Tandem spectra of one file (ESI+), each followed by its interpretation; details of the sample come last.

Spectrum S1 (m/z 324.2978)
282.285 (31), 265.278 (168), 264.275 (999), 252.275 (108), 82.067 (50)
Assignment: Mass differences fit C2H4O2 to 264.275. Fragments with one fitting formula: 82.067 C5H8N+. Observed at 421 s.

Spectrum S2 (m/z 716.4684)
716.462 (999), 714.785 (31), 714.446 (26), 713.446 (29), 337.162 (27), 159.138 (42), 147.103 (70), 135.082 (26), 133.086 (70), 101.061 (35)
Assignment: Tentative composition C34H70NO12S+. This scan alone may not settle the call. Observed at 427 s.

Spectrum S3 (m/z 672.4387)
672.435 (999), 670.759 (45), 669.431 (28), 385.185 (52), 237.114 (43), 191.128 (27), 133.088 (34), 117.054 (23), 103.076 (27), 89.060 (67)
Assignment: Fragments with one fitting formula: 117.054 C5H9O3+, 89.060 C4H9O2+. Observed at 429 s.

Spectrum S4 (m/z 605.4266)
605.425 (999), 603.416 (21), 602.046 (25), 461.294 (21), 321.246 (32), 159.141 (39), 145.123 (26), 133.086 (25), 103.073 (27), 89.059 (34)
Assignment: Tentative composition C30H62NaO10+. This scan alone may not settle the call. Observed at 435 s.

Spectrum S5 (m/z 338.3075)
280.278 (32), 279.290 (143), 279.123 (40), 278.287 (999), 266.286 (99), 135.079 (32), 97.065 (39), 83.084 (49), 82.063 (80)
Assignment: Mass differences fit C2H4O2 to 278.287. Assigned ions: 278.287 C19H36N+, 266.286 C18H36N+. Likely the lipid Cer 21:1;O2 (C21H41NO3, [M+H-H2O]+). Observed at 436 s.

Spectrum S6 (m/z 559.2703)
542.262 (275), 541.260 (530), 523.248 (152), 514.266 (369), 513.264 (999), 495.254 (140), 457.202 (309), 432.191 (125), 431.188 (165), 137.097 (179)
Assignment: Mass differences fit H2O to 541.260, 2 H2O to 523.248, CH2O2 to 513.264, CH2O2 + H2O to 495.254. Peaks explained: 541.260 C34H37O6+, 513.264 C33H37O5+. Tentative composition C34H39O7+. Observed at 447 s.
Structure candidates for C34H38O7 [M+H]+, most likely first: 0.22 CC1(C)CCCC2(C)C3=CC(=O)C(=O)C(=C4C(=O)C5C(C)(C)CCCC5(C)c5cc(O)c(O)cc54)C3=C(O)C(O)=C12 | 0.06 CC(=O)C1=C(O)C2(O)C(=O)C3=C(O)c4c(O)ccc(-c5ccc(C(C)C)cc5)c4CC3(C)CC2(C)C(C(C)C)C1=O | 0.72 none of these

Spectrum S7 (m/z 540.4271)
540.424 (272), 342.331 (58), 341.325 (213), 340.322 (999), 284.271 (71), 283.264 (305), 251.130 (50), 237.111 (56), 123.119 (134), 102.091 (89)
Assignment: Fragment formulas: 340.322 C21H42NO2+, 283.264 C18H35O2+. Likely formula C31H57NO6 ([M+H]+, ion C31H58NO6+). Observed at 448 s.
Structure candidates for C31H57NO6 [M+H]+, most likely first: 0.23 CCCCCCCCCCCCCCCC(=O)OCCN1C(C)(C)CC(OC(=O)CCC(=O)O)CC1(C)C (in silico) | 0.77 none of these

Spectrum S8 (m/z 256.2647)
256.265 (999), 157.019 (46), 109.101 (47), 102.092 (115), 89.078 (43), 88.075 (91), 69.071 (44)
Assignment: Peaks explained: 102.092 C5H12NO+, 88.075 C4H10NO+. Tentatively Palmitamide, CCCCCCCCCCCCCCCC(N)=O or a related isomer (C16H33NO, [M+H]+). Observed at 464 s.
Structure candidates for C16H33NO [M+H]+, most likely first: 0.33 Palmitamide, CCCCCCCCCCCCCCCC(N)=O | 0.67 none of these

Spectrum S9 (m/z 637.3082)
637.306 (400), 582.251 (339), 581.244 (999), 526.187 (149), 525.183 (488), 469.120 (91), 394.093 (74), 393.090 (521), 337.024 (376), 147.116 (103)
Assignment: Mass differences fit C4H8 to 581.244. Ranked ion formulas (unconfirmed): C29H49O15+, score 0.33. Observed at 490 s.

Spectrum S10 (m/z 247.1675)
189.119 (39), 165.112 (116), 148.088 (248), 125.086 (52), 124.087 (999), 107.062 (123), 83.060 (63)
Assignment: Fragments: 148.088 C8H10N3+, 124.087 C6H10N3+. Tentative composition C12H19N6+. Observed at 515 s.

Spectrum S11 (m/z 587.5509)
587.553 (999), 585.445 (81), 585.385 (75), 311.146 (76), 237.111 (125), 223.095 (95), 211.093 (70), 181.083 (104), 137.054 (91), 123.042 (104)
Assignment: Tentative composition C36H72N2NaO2+. Another ion of the same compound would help confirm this. Observed at 531 s.

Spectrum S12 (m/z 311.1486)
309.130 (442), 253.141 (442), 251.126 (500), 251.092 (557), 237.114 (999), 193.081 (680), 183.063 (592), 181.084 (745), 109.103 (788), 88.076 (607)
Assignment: Mass differences fit C2H4O2 to 251.126. Tentative composition C14H24NaO6+. This scan alone may not settle the call. Observed at 550 s.

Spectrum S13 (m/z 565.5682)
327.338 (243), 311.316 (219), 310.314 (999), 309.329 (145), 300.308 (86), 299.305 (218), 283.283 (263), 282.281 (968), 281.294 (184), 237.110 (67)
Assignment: Composition C36H73N2O2+; not identified further. Observed at 553 s.

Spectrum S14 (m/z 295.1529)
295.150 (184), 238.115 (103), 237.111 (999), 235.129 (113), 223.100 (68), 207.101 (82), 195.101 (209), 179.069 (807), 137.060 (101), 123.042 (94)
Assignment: Fragment formulas: 235.129 C12H20NaO3+, 179.069 C8H12NaO3+. Tentative composition C14H24NaO5+. Observed at 569 s.
Structure candidates for C14H24O5 [M+Na]+, most likely first: 0.16 1,2-bis[(4S)-2,2-dimethyl-1,3-dioxolan-4-yl]but-3-en-2-ol, C=CC(O)(CC1COC(C)(C)O1)C1COC(C)(C)O1 | 0.84 none of these

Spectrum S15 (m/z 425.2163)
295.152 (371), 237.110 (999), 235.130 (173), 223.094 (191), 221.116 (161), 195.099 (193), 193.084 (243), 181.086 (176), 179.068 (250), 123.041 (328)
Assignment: Fragments: 179.068 C8H12NaO3+, 123.041 C5H8NaO2+. Likely formula C20H34O8 ([M+Na]+, ion C20H34NaO8+). Observed at 575 s.

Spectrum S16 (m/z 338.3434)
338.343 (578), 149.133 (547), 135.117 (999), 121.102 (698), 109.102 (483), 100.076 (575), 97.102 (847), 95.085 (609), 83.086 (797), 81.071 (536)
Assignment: Likely formula C22H43NO ([M+H]+, ion C22H44NO+). Observed at 578 s.

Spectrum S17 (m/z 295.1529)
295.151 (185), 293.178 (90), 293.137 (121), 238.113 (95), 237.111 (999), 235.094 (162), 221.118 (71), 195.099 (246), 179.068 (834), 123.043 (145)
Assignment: Fragments: 235.094 C11H16NaO4+, 221.118 C13H17O3+, 195.099 C9H16NaO3+, 179.068 C8H12NaO3+. Tentative composition C14H24NaO5+. Observed at 600 s.
Structure candidates for C14H24O5 [M+Na]+, most likely first: 0.16 1,2-bis[(4S)-2,2-dimethyl-1,3-dioxolan-4-yl]but-3-en-2-ol, C=CC(O)(CC1COC(C)(C)O1)C1COC(C)(C)O1 | 0.84 none of these

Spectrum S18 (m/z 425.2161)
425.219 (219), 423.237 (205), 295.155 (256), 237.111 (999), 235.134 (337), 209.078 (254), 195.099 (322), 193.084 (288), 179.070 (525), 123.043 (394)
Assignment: Fragments: 235.134 C14H19O3+, 195.099 C9H16NaO3+. Likely formula C20H34O8 ([M+Na]+, ion C20H34NaO8+). Observed at 606 s.

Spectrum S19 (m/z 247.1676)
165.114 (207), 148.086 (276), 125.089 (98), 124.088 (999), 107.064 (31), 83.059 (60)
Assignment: Assigned ions: 165.114 C8H13N4+, 148.086 C8H10N3+, 124.088 C6H10N3+, 83.059 C4H7N2+. Tentative composition C12H19N6+. Observed at 610 s.

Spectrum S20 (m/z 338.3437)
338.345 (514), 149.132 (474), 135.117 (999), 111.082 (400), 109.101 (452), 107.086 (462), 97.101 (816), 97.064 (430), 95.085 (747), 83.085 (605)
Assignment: Fragment formulas: 149.132 C11H17+, 135.117 C10H15+, 107.086 C8H11+, 97.101 C7H13+, 95.085 C7H11+, 83.085 C6H11+. Likely formula C22H43NO ([M+H]+, ion C22H44NO+). Likely class: Fatty Acyls. Observed at 611 s.

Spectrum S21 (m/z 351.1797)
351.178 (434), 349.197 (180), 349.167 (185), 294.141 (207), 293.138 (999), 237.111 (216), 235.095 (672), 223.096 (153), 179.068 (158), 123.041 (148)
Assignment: Likely formula C17H28O6 ([M+Na]+, ion C17H28NaO6+). Observed at 615 s.

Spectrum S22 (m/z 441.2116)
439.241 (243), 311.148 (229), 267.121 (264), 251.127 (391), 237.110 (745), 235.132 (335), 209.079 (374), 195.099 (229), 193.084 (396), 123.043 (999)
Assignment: Likely formula C20H34O9 ([M+Na]+, ion C20H34NaO9+). This scan alone may not settle the call. Observed at 618 s.

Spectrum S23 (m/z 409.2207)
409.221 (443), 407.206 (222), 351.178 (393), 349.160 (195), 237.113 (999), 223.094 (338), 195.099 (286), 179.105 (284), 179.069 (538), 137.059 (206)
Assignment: Ranked ion formulas (unconfirmed): C20H34NaO7+, score 0.17. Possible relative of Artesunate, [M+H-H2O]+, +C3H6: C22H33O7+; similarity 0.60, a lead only. Observed at 620 s.

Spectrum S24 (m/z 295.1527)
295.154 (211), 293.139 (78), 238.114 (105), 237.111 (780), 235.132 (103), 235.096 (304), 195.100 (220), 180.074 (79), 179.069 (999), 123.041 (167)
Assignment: Mass differences fit C2H4O2 to 235.132. Assigned ions: 235.096 C11H16NaO4+, 179.069 C8H12NaO3+, 123.041 C5H8NaO2+. Tentative composition C14H24NaO5+. Observed at 632 s.
Structure candidates for C14H24O5 [M+Na]+, most likely first: 0.16 1,2-bis[(4S)-2,2-dimethyl-1,3-dioxolan-4-yl]but-3-en-2-ol, C=CC(O)(CC1COC(C)(C)O1)C1COC(C)(C)O1 | 0.84 none of these

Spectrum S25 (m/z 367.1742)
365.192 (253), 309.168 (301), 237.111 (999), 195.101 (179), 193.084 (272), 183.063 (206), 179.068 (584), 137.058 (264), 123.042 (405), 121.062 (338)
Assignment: Likely formula C17H28O7 ([M+Na]+, ion C17H28NaO7+). This scan alone may not settle the call. Observed at 634 s.

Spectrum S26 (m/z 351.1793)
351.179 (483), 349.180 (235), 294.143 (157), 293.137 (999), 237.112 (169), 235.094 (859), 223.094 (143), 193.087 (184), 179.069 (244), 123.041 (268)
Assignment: Fragments: 235.094 C11H16NaO4+, 123.041 C5H8NaO2+. Likely formula C17H28O6 ([M+Na]+, ion C17H28NaO6+). Observed at 647 s.

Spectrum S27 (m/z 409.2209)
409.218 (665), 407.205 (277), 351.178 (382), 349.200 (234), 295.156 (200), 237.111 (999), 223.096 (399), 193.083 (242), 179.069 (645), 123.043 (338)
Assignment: Mass differences fit C2H4O2 to 349.200. Tentative composition C20H34NaO7+. This scan alone may not settle the call. Observed at 651 s.

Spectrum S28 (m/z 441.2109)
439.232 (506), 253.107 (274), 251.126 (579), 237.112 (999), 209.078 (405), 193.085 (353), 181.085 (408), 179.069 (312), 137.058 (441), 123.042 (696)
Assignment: Likely formula C20H34O9 ([M+Na]+, ion C20H34NaO9+). This scan alone may not settle the call. Observed at 652 s.

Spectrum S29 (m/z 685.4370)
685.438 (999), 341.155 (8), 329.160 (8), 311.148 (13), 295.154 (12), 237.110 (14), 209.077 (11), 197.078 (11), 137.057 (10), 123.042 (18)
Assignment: Composition C42H63NaO4P+; not identified further. Another ion of the same compound would help confirm this. Observed at 660 s.

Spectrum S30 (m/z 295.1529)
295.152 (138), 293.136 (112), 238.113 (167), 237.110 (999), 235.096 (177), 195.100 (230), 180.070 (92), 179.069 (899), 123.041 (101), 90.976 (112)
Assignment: Fragment formulas: 235.096 C11H16NaO4+, 179.069 C8H12NaO3+, 123.041 C5H8NaO2+. Tentative composition C14H24NaO5+. Observed at 664 s.
Structure candidates for C14H24O5 [M+Na]+, most likely first: 0.16 1,2-bis[(4S)-2,2-dimethyl-1,3-dioxolan-4-yl]but-3-en-2-ol, C=CC(O)(CC1COC(C)(C)O1)C1COC(C)(C)O1 | 0.84 none of these

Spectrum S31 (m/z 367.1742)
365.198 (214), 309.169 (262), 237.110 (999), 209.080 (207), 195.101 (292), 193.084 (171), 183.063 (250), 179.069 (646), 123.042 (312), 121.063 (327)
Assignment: Likely formula C17H28O7 ([M+Na]+, ion C17H28NaO7+). This scan alone may not settle the call. Observed at 664 s.

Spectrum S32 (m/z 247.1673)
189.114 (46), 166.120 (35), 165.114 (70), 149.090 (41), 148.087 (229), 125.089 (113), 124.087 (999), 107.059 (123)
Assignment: Peaks explained: 189.114 C10H13N4+, 165.114 C8H13N4+, 148.087 C8H10N3+, 124.087 C6H10N3+, 107.059 C6H7N2+. Tentative composition C12H19N6+. Observed at 674 s.

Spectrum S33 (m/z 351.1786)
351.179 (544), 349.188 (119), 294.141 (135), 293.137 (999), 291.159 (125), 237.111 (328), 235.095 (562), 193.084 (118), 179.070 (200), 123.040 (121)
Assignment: Mass differences fit C2H4O2 to 291.159. Likely formula C17H28O6 ([M+Na]+, ion C17H28NaO6+). Observed at 679 s.

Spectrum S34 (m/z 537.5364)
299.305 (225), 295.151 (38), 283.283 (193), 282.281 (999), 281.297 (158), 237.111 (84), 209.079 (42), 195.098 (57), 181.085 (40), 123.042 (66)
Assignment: Likely formula C34H68N2O2 ([M+H]+, ion C34H69N2O2+). This scan alone may not settle the call. Observed at 680 s.
Structure candidates for C34H68N2O2 [M+H]+, most likely first: 0.44 N-[2-(hexadecanoylamino)ethyl]hexadecanamide, CCCCCCCCCCCCCCCC(=O)NCCNC(=O)CCCCCCCCCCCCCCC | 0.56 none of these

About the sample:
Organism or sample type: Ceratotherium simum simum
Mass spectrometer: maXis
Preparation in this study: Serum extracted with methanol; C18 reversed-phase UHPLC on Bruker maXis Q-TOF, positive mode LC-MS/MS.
Run details: extract: methanol; treatment: digested; material: serum
Study: SD Zoo - Rhino serum - 2020
MassIVE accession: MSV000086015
